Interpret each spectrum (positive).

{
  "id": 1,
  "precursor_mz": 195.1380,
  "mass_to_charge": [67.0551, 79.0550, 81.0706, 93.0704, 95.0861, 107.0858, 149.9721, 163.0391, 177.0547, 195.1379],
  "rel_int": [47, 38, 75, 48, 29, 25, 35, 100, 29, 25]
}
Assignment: Ion formula C12H19O2+; adduct and structure open. Confidence 1.00. Energy setting: 27.5.
Fragment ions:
- m/z 67.0551 C5H7+
- m/z 79.0550 C6H7+
- m/z 81.0706 C6H9+
- m/z 93.0704 C7H9+
- m/z 95.0861 C7H11+
- m/z 107.0858 C8H11+ loss of C4H8O2
- m/z 195.1379 precursor

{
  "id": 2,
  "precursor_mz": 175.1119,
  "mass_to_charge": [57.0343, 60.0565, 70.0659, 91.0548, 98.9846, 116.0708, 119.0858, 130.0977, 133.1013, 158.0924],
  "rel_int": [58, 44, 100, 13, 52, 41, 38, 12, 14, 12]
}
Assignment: Mass differences fit C2H2O to 133.1013. Low-mass fragments fit 133.1013 C10H13+, 119.0858 C9H11+, 91.0548 C7H7+. No formula scored well. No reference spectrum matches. Energy setting: 27.5.

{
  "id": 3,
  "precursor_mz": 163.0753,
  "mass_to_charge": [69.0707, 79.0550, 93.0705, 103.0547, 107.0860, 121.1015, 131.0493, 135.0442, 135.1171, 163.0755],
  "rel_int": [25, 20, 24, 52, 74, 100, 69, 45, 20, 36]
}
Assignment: Ion formula C10H11O2+; adduct and structure open. Confidence 1.00. Energy setting: 27.5.
Fragment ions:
- m/z 79.0550 C6H7+ loss of C4H4O2
- m/z 93.0705 C7H9+ loss of C3H2O2
- m/z 103.0547 C8H7+ loss of C2H4O2
- m/z 107.0860 C8H11+ loss of C2O2
- m/z 131.0493 C9H7O+ loss of CH4O
- m/z 135.0442 C8H7O2+ loss of C2H4
- m/z 163.0755 precursor

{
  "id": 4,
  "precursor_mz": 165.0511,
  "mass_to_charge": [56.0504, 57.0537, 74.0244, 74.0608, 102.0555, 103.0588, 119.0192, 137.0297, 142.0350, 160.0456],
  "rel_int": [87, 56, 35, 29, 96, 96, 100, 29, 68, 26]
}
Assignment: Low-mass fragments fit 102.0555 C4H8NO2+. No formula scored well. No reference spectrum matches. Energy setting: 27.5.

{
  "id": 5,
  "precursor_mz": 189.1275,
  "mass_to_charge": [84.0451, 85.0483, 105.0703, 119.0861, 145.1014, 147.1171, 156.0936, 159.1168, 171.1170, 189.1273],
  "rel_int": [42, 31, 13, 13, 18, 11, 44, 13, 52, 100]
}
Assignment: Mass differences fit H2O to 171.1170, CH2O to 159.1168, C2H2O to 147.1171. Low-mass fragments fit 171.1170 C13H15+, 159.1168 C12H15+, 147.1171 C11H15+, 145.1014 C11H13+, 119.0861 C9H11+, 105.0703 C8H9+. No formula scored well. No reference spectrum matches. Energy setting: 27.5.

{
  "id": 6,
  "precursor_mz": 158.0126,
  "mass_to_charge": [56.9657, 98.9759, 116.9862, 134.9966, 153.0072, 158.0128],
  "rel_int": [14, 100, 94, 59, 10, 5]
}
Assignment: Probably not a sample metabolite as such: calcium adduct ion, CaC4H8NO3+. Confidence 0.91. Energy setting: 27.5.

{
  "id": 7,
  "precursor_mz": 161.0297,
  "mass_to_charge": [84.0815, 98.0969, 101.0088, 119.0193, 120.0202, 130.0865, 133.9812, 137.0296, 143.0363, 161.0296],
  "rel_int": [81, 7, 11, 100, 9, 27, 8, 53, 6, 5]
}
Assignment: Mass differences fit C2H2O to 119.0193, C2H4O2 to 101.0088. No formula scored well. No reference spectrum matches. Energy setting: 27.5.

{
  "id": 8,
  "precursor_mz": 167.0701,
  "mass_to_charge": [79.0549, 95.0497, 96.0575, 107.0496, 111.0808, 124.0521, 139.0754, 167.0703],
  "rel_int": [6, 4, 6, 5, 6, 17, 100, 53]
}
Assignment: Tentatively 3,4-Dimethoxybenzaldehyde, COc1ccc(C=O)cc1OC (C9H10O3, [M+H]+). Likely class: Benzene and substituted derivatives. Confidence 0.62. Energy setting: 27.5.
Fragment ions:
- m/z 79.0549 C6H7+ loss of C3H4O3
- m/z 95.0497 C6H7O+ loss of C3H4O2
- m/z 107.0496 C7H7O+ loss of C2H4O2
- m/z 111.0808 C7H11O+ loss of C2O2
- m/z 124.0521 C7H8O2+•
- m/z 139.0754 C8H11O2+ loss of CO
- m/z 167.0703 precursor
Possible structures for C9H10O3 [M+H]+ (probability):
- 3,4-Dimethoxybenzaldehyde, COc1ccc(C=O)cc1OC (62%)
- 3,5-Dimethoxybenzaldehyde, COc1cc(C=O)cc(OC)c1 (4%)
- 4,5-dimethoxycyclohepta-2,4,6-trien-1-one, COc1ccc(=O)ccc1OC (4%)
- 2,4-Dimethoxybenzaldehyde, COc1ccc(C=O)c(OC)c1 (4%)
- none of these (26%)

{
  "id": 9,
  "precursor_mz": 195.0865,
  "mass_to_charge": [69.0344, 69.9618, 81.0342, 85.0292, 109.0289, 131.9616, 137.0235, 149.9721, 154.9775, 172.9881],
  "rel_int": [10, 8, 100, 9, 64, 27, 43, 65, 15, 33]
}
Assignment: Ion C7H15O6+, likely [M+H]+ of C7H14O6; structure open. Much of the strong signal is not assigned to this ion. Energy setting: 27.5.

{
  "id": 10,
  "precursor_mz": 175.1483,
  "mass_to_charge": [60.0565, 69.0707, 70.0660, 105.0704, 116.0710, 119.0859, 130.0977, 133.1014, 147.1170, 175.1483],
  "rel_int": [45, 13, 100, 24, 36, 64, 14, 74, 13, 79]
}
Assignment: Mass differences fit C2H4 to 147.1170, C3H6 to 133.1014, C4H8 to 119.0859. Low-mass fragments fit 147.1170 C11H15+, 133.1014 C10H13+, 119.0859 C9H11+, 105.0704 C8H9+. No formula scored well. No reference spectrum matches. Energy setting: 27.5.

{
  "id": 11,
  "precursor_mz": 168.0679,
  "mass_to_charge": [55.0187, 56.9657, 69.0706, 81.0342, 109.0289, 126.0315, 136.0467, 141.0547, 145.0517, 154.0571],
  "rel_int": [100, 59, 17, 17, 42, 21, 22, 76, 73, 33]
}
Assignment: Low-mass fragments fit 109.0289 C6H5O2+, 81.0342 C5H5O+. No formula scored well. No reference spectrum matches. Energy setting: 27.5.

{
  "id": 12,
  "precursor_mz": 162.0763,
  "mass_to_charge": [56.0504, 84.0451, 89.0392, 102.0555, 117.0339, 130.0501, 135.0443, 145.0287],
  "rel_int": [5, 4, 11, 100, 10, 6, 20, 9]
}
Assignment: Ion C6H12NO4+, likely [M+H]+ of C6H11NO4; structure open. Confidence 0.86. Energy setting: 27.5.
Fragment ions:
- m/z 56.0504 C3H6N+
- m/z 84.0451 C4H6NO+ loss of C2H6O3
- m/z 102.0555 C4H8NO2+ loss of C2H4O2
- m/z 130.0501 C5H8NO3+ loss of CH4O

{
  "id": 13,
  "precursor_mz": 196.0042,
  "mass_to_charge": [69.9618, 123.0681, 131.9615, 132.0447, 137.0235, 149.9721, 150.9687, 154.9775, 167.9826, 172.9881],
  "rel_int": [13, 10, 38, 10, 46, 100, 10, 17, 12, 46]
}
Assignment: Reads as inorganic or metal-containing ion. Confidence 0.80. Energy setting: 27.5.

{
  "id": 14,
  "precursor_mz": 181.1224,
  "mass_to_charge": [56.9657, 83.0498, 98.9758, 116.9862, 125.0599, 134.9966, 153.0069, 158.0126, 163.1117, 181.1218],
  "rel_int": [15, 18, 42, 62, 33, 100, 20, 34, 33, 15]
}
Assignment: Ion C11H17O2+, likely [M+H]+ of C11H16O2; structure open. Much of the strong signal is not assigned to this ion. Energy setting: 27.5.

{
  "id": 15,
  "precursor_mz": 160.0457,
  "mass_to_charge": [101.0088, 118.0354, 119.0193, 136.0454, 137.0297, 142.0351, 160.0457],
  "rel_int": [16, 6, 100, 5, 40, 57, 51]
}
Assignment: Probably not a sample metabolite as such: magnesium adduct ion, MgC4H10NO4+. Confidence 0.59. Energy setting: 27.5.

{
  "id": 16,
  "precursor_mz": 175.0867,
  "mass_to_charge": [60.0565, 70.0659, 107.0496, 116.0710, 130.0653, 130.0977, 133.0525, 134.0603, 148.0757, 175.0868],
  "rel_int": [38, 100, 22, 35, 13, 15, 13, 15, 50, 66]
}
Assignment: Tentative composition C10H11N2O+. The call may need more than this one scan. Confidence 0.83. Energy setting: 27.5.
Fragment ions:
- m/z 70.0659 C4H8N+
- m/z 107.0496 C7H7O+ loss of C3H4N2
- m/z 130.0653 C9H8N+ loss of CH3NO
- m/z 133.0525 C8H7NO+•
- m/z 134.0603 C8H8NO+ loss of C2H3N
- m/z 148.0757 C9H10NO+ loss of HCN
- m/z 175.0868 precursor

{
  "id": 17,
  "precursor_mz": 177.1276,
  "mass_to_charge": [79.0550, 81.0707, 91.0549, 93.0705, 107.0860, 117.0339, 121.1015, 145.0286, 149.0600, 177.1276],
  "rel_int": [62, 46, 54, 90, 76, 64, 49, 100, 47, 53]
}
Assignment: Ion formula C12H17O+; adduct and structure open. Confidence 1.00. Energy setting: 27.5.
Fragment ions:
- m/z 79.0550 C6H7+ loss of C6H10O
- m/z 81.0707 C6H9+ loss of C6H8O
- m/z 91.0549 C7H7+ loss of C5H10O
- m/z 93.0705 C7H9+ loss of C5H8O
- m/z 107.0860 C8H11+ loss of C4H6O
- m/z 121.1015 C9H13+ loss of C3H4O
- m/z 177.1276 precursor

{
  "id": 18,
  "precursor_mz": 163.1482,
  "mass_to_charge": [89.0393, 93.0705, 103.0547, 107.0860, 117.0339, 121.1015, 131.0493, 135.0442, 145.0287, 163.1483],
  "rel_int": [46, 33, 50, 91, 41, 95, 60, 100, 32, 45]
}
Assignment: Ion formula C12H19+; adduct and structure open. Energy setting: 27.5.

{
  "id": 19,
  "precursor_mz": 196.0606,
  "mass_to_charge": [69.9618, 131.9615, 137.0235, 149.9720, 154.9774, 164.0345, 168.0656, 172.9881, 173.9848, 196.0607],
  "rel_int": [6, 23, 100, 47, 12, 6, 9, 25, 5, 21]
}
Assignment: Ion formula C9H10NO4+; adduct and structure open. Energy setting: 27.5.

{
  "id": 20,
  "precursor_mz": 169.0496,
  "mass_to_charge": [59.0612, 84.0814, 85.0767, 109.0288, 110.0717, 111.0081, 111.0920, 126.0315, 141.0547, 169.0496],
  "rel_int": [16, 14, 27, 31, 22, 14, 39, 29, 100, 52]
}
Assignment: Mass differences fit CO to 141.0547, C2H4O2 to 109.0288. Low-mass fragments fit 141.0547 C7H9O3+, 111.0081 C5H3O3+, 109.0288 C6H5O2+. No formula scored well. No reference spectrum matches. Energy setting: 27.5.

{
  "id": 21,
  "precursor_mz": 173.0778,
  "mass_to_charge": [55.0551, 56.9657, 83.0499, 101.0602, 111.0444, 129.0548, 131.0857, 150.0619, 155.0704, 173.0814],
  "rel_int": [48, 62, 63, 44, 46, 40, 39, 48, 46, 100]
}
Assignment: Low-mass fragments fit 129.0548 C6H9O3+. No formula scored well. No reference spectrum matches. Energy setting: 27.5.

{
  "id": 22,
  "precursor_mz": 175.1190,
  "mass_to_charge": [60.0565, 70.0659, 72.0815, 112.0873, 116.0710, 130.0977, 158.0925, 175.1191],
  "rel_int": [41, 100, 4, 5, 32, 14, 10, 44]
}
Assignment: Tentatively Arginine, NC(N)=NCCCC(N)C(=O)O (C6H14N4O2, [M+H]+). Likely class: Carboxylic acids and derivatives. Confidence 0.70. Energy setting: 27.5.
Fragment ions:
- m/z 70.0659 C4H8N+
- m/z 72.0815 C4H10N+
- m/z 112.0873 C5H10N3+ loss of CH5NO2
- m/z 116.0710 C5H10NO2+ loss of CH5N3
- m/z 130.0977 C5H12N3O+ loss of CH3NO
- m/z 158.0925 C6H12N3O2+ loss of NH3
- m/z 175.1191 precursor
Possible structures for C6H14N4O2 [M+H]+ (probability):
- Arginine, NC(N)=NCCCC(N)C(=O)O (70%)
- none of these (30%)

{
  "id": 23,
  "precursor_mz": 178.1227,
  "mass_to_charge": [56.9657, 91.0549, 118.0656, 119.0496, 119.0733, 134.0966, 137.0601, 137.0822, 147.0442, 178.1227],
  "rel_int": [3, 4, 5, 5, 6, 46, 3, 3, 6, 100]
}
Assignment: Ion C11H16NO+, likely [M+H]+ of C11H15NO; structure open. Confidence 0.73. Energy setting: 27.5.
Fragment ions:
- m/z 91.0549 C7H7+ loss of C4H9NO
- m/z 118.0656 C8H8N+ loss of C3H8O
- m/z 119.0496 C8H7O+ loss of C3H9N
- m/z 119.0733 C8H9N+•
- m/z 134.0966 C9H12N+ loss of C2H4O
- m/z 178.1227 precursor

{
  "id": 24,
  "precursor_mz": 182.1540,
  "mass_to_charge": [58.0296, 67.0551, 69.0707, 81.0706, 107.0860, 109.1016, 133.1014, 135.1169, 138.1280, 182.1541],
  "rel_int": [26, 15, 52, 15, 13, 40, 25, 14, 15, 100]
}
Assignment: Ion C11H20NO+, likely [M+H]+ of C11H19NO; structure open. Confidence 0.84. Energy setting: 27.5.
Fragment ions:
- m/z 58.0296 C2H4NO+
- m/z 67.0551 C5H7+
- m/z 69.0707 C5H9+
- m/z 81.0706 C6H9+
- m/z 107.0860 C8H11+ loss of C3H9NO
- m/z 109.1016 C8H13+ loss of C3H7NO
- m/z 133.1014 C10H13+ loss of CH7NO
- m/z 135.1169 C10H15+ loss of CH5NO
- m/z 138.1280 C9H16N+ loss of C2H4O
- m/z 182.1541 precursor

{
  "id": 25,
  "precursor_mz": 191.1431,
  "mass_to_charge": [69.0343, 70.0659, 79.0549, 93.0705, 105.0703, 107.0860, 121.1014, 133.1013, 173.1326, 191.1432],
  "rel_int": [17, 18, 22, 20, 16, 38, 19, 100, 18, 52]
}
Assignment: Mass differences fit H2O to 173.1326. Low-mass fragments fit 173.1326 C13H17+, 133.1013 C10H13+, 121.1014 C9H13+, 107.0860 C8H11+, 105.0703 C8H9+, 93.0705 C7H9+, 79.0549 C6H7+. No formula scored well. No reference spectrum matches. Energy setting: 27.5.

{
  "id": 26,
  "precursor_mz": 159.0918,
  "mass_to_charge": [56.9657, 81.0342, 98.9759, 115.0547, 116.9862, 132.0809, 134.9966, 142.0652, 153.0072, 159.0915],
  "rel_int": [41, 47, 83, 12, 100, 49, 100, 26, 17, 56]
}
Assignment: Tentative composition C10H11N2+. Much of the strong signal is not assigned to this ion. Energy setting: 27.5.

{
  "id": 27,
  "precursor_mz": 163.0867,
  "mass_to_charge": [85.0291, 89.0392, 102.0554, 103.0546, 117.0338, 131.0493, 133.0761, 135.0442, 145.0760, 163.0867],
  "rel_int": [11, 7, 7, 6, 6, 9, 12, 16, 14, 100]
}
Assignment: Ion C9H11N2O+, likely [M+H]+ of C9H10N2O; structure open. Confidence 0.83. Energy setting: 27.5.
Fragment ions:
- m/z 89.0392 C7H5+ loss of C2H6N2O
- m/z 103.0546 C8H7+ loss of CH4N2O
- m/z 117.0338 C8H5O+ loss of CH6N2
- m/z 133.0761 C8H9N2+ loss of CH2O
- m/z 145.0760 C9H9N2+ loss of H2O
- m/z 163.0867 precursor

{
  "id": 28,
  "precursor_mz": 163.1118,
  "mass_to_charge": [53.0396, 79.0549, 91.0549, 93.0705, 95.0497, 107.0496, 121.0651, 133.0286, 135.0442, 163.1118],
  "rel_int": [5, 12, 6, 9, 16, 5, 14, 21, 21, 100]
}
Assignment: Ion formula C11H15O+; adduct and structure open. Confidence 1.00. Energy setting: 27.5.
Fragment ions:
- m/z 53.0396 C4H5+
- m/z 79.0549 C6H7+ loss of C5H8O
- m/z 91.0549 C7H7+ loss of C4H8O
- m/z 93.0705 C7H9+ loss of C4H6O
- m/z 95.0497 C6H7O+ loss of C5H8
- m/z 107.0496 C7H7O+ loss of C4H8
- m/z 121.0651 C8H9O+ loss of C3H6
- m/z 163.1118 precursor
Possible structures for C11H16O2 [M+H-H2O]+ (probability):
- Olivetol, CCCCCc1cc(O)cc(O)c1 (20%)
- none of these (80%)

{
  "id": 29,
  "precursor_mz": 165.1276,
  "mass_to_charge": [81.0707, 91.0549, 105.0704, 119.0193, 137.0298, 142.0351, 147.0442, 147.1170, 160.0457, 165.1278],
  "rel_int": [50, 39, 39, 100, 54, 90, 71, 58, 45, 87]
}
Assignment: Ion formula C11H17O+; adduct and structure open. Confidence 1.00. Energy setting: 27.5.
Fragment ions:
- m/z 81.0707 C6H9+ loss of C5H8O
- m/z 91.0549 C7H7+ loss of C4H10O
- m/z 105.0704 C8H9+ loss of C3H8O
- m/z 147.1170 C11H15+ loss of H2O
- m/z 165.1278 precursor
Possible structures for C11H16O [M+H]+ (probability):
- undeca-2,5,8-trienal, CCC=CCC=CCC=CC=O (17%)
- none of these (83%)

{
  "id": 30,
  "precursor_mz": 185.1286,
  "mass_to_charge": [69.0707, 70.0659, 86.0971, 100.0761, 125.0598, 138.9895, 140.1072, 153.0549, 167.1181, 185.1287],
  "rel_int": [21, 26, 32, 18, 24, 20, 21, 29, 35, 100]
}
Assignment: Ion C9H17N2O2+, likely [M+H]+ of C9H16N2O2; structure open. Confidence 0.77. Energy setting: 27.5.
Fragment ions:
- m/z 69.0707 C5H9+
- m/z 70.0659 C4H8N+
- m/z 86.0971 C5H12N+ loss of C4H5NO2
- m/z 100.0761 C5H10NO+ loss of C4H7NO
- m/z 125.0598 C7H9O2+ loss of C2H8N2
- m/z 140.1072 C8H14NO+ loss of CH3NO
- m/z 167.1181 C9H15N2O+ loss of H2O
- m/z 185.1287 precursor

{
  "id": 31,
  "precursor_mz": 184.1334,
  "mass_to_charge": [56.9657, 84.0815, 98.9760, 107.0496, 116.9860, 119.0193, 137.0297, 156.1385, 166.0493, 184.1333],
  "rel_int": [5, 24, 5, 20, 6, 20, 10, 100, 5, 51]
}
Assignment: Ion C10H18NO2+, likely [M+H]+ of C10H17NO2; structure open. Confidence 0.76. Energy setting: 27.5.
Fragment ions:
- m/z 84.0815 C5H10N+
- m/z 107.0496 C7H7O+ loss of C3H11NO
- m/z 156.1385 C9H18NO+ loss of CO
- m/z 184.1333 precursor

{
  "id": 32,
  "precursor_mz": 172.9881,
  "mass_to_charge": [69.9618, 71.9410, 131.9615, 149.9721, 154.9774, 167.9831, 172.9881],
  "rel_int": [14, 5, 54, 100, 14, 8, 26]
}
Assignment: Reads as inorganic or metal-containing ion. Confidence 0.80. Energy setting: 27.5.

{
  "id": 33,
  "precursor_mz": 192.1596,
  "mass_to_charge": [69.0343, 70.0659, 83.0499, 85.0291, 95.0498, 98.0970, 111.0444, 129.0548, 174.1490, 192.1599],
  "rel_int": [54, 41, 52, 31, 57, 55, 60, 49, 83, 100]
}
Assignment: Tentatively Triisopropanolamine, CC(O)CN(CC(C)O)CC(C)O (C9H21NO3, [M+H]+). Confidence 0.56. Energy setting: 27.5.
Fragment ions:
- m/z 69.0343 C4H5O+
- m/z 70.0659 C4H8N+
- m/z 83.0499 C5H7O+
- m/z 85.0291 C4H5O2+
- m/z 95.0498 C6H7O+ loss of C3H15NO2
- m/z 98.0970 C6H12N+ loss of C3H10O3
- m/z 174.1490 C9H20NO2+ loss of H2O
- m/z 192.1599 precursor
Possible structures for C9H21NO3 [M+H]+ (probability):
- Triisopropanolamine, CC(O)CN(CC(C)O)CC(C)O (56%)
- none of these (44%)

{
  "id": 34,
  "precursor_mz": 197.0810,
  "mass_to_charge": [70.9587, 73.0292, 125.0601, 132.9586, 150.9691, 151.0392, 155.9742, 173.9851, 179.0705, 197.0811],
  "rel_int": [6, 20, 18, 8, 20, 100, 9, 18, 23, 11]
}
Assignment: Tentatively beta-Hydroxypropiovanillone, COc1cc(C(=O)CCO)ccc1O (C10H12O4, [M+H]+). Likely class: Organooxygen compounds. Confidence 0.62. Energy setting: 27.5.
Fragment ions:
- m/z 73.0292 C3H5O2+
- m/z 125.0601 C7H9O2+ loss of C3H4O2
- m/z 151.0392 C8H7O3+ loss of C2H6O
- m/z 179.0705 C10H11O3+ loss of H2O
- m/z 197.0811 precursor
Possible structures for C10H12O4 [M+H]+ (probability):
- beta-Hydroxypropiovanillone, COc1cc(C(=O)CCO)ccc1O (62%)
- none of these (38%)

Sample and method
Species named by the depositors: Macadamia ternifolia
MS platform: Q Exactive
Title: Reference metabolome of Macadamia ternifolia, several tissues, redundant spectra removed
